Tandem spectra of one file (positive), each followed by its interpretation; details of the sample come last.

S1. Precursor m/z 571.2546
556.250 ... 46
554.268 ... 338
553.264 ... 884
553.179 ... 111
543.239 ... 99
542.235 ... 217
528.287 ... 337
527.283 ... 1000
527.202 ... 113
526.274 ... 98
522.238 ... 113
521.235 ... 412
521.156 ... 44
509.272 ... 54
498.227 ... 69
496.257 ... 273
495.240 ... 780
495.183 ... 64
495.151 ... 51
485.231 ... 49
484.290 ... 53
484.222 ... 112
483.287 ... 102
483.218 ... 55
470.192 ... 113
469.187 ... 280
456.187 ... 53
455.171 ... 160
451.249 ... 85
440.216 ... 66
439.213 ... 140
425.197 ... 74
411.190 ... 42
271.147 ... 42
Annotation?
Ion formula probably C32H35N4O6+. A better scan would help confirm this. Observed at 19.5 min.

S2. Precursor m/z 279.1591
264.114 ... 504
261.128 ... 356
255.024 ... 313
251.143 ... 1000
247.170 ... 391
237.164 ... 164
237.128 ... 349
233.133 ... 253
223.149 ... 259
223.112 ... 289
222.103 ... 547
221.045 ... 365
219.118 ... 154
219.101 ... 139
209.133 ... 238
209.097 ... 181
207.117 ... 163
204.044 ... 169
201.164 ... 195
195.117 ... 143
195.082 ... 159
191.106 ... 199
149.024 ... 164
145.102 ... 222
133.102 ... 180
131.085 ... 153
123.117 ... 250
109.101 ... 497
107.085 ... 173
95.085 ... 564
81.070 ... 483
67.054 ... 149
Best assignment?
Ion formula probably C16H23O4+. Observed at 19.3 min.

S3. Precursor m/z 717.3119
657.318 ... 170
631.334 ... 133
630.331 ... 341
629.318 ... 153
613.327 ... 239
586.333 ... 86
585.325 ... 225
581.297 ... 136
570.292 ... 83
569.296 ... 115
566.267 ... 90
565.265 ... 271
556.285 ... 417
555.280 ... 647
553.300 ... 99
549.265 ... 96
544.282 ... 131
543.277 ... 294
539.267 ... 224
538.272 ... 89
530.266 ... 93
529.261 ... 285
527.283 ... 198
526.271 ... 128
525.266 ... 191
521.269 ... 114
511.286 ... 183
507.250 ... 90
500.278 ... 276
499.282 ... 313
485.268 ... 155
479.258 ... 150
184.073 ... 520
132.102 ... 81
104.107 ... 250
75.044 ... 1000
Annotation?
Small ions: 104.107 C5H14NO+, 75.044 C3H7O2+. Commonly read as 104.107 (choline), though other structures fit. Observed at 19.4 min.

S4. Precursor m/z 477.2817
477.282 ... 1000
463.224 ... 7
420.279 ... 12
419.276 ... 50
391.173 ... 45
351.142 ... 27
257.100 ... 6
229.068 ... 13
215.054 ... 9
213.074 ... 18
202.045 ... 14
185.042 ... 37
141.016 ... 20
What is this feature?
Likely formula C25H42O7 ([M+Na]+, ion C25H42NaO7+). Confidence 0.88. Observed at 19.4 min.
Peak formulas, by exact mass: 141.016: C4H6NaO4+; 185.042: C6H10NaO5+; 213.074: C8H14NaO5+; 229.068: C8H14NaO6+; 257.100: C10H18NaO6+; 351.142: C16H24NaO7+; 391.173: C19H28NaO7+ (C6H14 lost); 419.276: C23H40NaO5+ (C2H2O2 lost); 477.282: C25H42NaO7+ precursor

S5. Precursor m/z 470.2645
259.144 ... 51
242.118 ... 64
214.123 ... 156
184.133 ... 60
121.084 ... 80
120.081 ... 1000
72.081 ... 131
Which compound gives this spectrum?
Ion formula probably C26H36N3O5+. Confidence 0.69. Observed at 19.0 min.
Peak formulas, by exact mass: 72.081: C4H10N+; 120.081: C8H10N+; 184.133: C10H18NO2+; 214.123: C14H16NO+; 242.118: C15H16NO2+; 259.144: C15H19N2O2+

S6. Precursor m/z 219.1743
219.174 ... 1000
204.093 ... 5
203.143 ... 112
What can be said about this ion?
Composition C15H23O+; not identified further. A better scan would help confirm this. Confidence 0.97. Observed at 19.2 min.
Peak formulas, by exact mass: 203.143: C14H19O+ (CH4 lost); 219.174: C15H23O+ precursor

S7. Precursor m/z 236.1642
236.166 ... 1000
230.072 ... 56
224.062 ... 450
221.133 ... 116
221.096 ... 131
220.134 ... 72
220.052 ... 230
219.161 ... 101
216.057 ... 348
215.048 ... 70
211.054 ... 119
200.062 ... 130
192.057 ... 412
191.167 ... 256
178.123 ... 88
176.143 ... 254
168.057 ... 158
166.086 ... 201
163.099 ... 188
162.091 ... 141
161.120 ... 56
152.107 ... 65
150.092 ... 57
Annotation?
Composition C14H22NO2+; not identified further. A better scan would help confirm this. Observed at 18.9 min.

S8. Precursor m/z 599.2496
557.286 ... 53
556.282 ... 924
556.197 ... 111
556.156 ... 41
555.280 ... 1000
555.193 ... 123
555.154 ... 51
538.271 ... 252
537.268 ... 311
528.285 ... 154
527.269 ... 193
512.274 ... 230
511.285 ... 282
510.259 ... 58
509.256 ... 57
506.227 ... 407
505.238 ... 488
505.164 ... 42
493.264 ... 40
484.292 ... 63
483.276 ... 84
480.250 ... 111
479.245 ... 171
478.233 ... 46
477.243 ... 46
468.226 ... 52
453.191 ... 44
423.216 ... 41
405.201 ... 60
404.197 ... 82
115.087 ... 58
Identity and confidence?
Composition C33H35N4O7+; not identified further. A better scan would help confirm this. Much of the strong signal is not assigned to this ion. Observed at 19.3 min.

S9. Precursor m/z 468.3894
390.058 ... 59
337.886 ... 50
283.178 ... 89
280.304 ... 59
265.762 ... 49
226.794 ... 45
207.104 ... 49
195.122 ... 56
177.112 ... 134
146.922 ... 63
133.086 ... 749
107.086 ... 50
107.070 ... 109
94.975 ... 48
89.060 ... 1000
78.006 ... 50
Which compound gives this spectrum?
Likely formula C24H50O7 ([M+NH4]+, ion C24H54NO7+). Confidence 0.74. Observed at 19.2 min.
Peak formulas, by exact mass: 107.070: C4H11O3+; 107.086: C8H11+; 195.122: C8H19O5+
Possible structures for C24H50O7 [M+NH4]+ (probability): 14% Hexaethylene glycol monododecyl ether, CCCCCCCCCCCCOCCOCCOCCOCCOCCOCCO; 10% CCCCCCCCCCC(C)OCCOCCOCCOCCOCCOCCO (in silico); 5% CC(C)CC(C)CC(CC(C)C)OCCOCCOCCOCCOCCOCCO; 71% something else

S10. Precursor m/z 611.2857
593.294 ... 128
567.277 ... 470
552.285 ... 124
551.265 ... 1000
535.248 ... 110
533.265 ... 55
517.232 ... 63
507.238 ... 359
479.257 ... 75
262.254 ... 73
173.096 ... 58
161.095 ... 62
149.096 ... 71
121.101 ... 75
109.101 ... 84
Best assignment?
Ion formula probably C35H39N4O6+. Confidence 0.51. Observed at 19.4 min.
Peak formulas, by exact mass: 109.101: C8H13+; 121.101: C9H13+; 149.096: C10H13O+; 161.095: C11H13O+; 173.096: C12H13O+; 479.257: C33H35O3+; 507.238: C31H31N4O3+; 517.232: C30H33N2O6+ (C5H6N2 lost); 533.265: C31H37N2O6+ (C4H2N2 lost); 551.265: C33H35N4O4+ (C2H4O2 lost); 552.285: C34H38N3O4+ (CHNO2 lost)

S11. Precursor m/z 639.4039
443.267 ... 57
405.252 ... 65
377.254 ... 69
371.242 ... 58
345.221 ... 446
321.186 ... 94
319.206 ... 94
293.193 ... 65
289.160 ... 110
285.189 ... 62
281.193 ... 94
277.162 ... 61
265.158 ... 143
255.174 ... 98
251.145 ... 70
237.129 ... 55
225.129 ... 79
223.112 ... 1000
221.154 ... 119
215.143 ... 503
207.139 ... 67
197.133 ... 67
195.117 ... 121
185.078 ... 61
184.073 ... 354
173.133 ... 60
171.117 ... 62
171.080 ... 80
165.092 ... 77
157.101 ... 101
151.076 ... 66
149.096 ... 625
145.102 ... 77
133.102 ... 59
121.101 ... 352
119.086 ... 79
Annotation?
Small ions: 171.117 C13H15+, 157.101 C12H13+, 149.096 C10H13O+, 121.101 C9H13+. Observed at 18.9 min.

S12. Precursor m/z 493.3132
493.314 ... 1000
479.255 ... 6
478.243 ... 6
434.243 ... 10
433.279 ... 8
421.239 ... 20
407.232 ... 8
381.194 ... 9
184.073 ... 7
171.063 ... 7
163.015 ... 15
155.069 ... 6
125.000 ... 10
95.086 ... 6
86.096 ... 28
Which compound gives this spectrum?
Small ions: 95.086 C7H11+, 86.096 C5H12N+. Observed at 18.8 min.

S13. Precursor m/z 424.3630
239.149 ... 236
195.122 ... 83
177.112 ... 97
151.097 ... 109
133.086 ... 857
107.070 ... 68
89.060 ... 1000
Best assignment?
Likely Laureth-5, CCCCCCCCCCCCOCCOCCOCCOCCOCCO or a close isomer (C22H46O6, [M+NH4]+). Class: Organooxygen compounds. Confidence 0.80. Observed at 19.2 min.
Peak formulas, by exact mass: 107.070: C4H11O3+; 151.097: C6H15O4+; 195.122: C8H19O5+; 239.149: C10H23O6+
Possible structures for C22H46O6 [M+NH4]+ (probability): 80% Laureth-5, CCCCCCCCCCCCOCCOCCOCCOCCOCCO; 20% something else

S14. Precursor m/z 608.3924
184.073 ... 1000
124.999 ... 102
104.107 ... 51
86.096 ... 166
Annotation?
A weak lead: PC 22:1;O, C30H58NO9P, [M+H]+. Confidence 0.79. Observed at 19.0 min.
Peak formulas, by exact mass: 86.096: C5H12N+; 104.107: C5H14NO+; 124.999: C2H6O4P+; 184.073: C5H15NO4P+

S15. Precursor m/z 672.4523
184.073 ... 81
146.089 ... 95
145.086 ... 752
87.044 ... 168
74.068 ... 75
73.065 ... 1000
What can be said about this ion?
Likely formula C32H62O13 ([M+NH4]+, ion C32H66NO13+). Confidence 0.87. Observed at 19.2 min.
Peak formulas, by exact mass: 73.065: C4H9O+; 87.044: C4H7O2+; 145.086: C7H13O3+

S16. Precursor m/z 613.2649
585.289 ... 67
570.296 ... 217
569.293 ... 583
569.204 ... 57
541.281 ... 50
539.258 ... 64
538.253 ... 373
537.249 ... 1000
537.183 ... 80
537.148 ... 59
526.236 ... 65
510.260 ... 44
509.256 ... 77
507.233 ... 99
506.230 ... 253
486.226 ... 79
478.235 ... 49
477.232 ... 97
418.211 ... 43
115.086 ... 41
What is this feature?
Unassigned. Observed at 19.5 min.

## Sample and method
Source given for the study: environmental samples
Mass spectrometer: Q Exactive
Preparation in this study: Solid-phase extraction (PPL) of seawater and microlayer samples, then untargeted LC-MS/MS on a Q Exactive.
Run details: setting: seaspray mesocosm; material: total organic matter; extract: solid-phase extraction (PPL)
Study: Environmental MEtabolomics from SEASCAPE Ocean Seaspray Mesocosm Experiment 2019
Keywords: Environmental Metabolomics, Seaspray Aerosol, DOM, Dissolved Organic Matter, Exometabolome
